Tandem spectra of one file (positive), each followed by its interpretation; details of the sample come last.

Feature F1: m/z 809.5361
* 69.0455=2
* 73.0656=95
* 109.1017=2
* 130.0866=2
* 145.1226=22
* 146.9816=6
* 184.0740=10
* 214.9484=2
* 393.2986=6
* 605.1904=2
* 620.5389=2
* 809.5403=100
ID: By mass alone: 145.1226 C8H17O2+, 73.0656 C4H9O+. RT 21.4 min.

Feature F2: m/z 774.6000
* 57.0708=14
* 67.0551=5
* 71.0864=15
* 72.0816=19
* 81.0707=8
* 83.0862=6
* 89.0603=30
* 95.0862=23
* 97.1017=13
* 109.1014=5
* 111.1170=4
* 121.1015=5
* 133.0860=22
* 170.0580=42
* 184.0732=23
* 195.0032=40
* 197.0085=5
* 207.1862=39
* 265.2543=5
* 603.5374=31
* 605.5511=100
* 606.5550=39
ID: By mass alone: 109.1014 C8H13+, 97.1017 C7H13+, 95.0862 C7H11+, 89.0603 C4H9O2+, 83.0862 C6H11+, 81.0707 C6H9+, 72.0816 C4H10N+, 71.0864 C5H11+, 67.0551 C5H7+, 57.0708 C4H9+. Commonly read as 89.0603 (polyethylene glycol unit), though other structures fit. RT 21.4 min.

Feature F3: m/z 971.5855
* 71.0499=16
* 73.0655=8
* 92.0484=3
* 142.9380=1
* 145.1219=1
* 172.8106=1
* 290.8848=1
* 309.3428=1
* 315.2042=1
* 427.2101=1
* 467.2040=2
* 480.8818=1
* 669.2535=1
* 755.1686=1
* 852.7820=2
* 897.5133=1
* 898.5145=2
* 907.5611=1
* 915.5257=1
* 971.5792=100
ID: By mass alone: 73.0655 C4H9O+, 71.0499 C4H7O+. RT 21.5 min.

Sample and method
Sample origin: Nostoc punctiforme
Acquired on: Q Exactive
Preparation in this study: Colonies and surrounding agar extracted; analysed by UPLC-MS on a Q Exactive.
Genotype: wild type
Strain: ATCC 29133 (PCC 73102)
Project: Nostoc punctiforme ATCC 29133
Accession: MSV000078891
